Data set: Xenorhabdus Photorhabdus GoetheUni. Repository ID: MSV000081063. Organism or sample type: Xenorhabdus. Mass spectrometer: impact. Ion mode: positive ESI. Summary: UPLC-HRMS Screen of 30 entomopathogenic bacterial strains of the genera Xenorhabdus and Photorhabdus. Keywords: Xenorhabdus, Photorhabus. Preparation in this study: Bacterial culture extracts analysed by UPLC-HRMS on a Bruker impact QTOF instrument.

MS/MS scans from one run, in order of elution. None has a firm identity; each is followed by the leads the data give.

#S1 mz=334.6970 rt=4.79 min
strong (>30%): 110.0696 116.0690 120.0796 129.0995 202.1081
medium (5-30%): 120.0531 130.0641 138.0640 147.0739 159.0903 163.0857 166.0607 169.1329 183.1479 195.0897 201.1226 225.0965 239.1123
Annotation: Small ions: 116.0690 C5H10NO2+.

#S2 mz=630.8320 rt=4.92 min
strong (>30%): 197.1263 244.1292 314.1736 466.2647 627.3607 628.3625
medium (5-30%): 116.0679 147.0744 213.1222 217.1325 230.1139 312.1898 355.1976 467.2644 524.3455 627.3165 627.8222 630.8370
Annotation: Small ions: 116.0679 C5H10NO2+.

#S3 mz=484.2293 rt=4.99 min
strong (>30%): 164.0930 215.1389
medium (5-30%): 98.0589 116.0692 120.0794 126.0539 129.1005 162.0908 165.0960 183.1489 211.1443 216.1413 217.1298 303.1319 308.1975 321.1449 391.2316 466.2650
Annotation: Small ions: 116.0692 C5H10NO2+.

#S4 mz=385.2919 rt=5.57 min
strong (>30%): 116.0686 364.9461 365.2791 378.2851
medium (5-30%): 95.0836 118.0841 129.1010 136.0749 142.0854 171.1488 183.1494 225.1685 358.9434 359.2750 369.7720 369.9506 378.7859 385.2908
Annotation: Small ions: 118.0841 C5H12NO2+, 116.0686 C5H10NO2+.

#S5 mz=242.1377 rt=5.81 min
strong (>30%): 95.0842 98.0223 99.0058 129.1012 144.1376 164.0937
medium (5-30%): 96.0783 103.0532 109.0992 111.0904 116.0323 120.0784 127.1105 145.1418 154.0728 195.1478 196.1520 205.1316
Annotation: Ion formula probably C12H20NO4+.
Peak assignments: 95.0842 = C7H11+ (loss of C5H9NO4); 96.0783 = C6H10N+ (loss of C6H10O4); 98.0223 = C4H4NO2+ (loss of C8H16O2); 99.0058 = C4H3O3+ (loss of C8H17NO); 103.0532 = C8H7+ (loss of C4H13NO4); 109.0992 = C8H13+ (loss of C4H7NO4); 116.0323 = C4H6NO3+ (loss of C8H14O); 120.0784 = C8H10N+ (loss of C4H10O4); 127.1105 = C8H15O+ (loss of C4H5NO3); 144.1376 = C8H18NO+ (loss of C4H2O3)

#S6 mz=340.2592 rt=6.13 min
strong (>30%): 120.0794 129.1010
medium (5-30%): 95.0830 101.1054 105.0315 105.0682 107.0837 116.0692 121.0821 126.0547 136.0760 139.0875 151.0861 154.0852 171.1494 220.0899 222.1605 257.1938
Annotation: Small ions: 171.1494 C9H19N2O+, 116.0692 C5H10NO2+, 101.1054 C5H13N2+. Candidate ion formulas, none certain: C18H34N3O3+ (92% of fragment height).

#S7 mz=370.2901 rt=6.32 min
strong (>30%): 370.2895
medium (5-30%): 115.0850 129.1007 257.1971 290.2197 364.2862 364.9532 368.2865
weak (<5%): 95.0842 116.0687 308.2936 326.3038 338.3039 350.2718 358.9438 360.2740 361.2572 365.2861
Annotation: Small ions: 116.0687 C5H10NO2+, 115.0850 C5H11N2O+.

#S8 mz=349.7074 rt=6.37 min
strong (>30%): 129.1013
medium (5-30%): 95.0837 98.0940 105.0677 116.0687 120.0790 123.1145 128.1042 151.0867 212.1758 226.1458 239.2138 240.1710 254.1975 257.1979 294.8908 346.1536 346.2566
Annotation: Small ions: 116.0687 C5H10NO2+, 98.0940 C6H12N+.
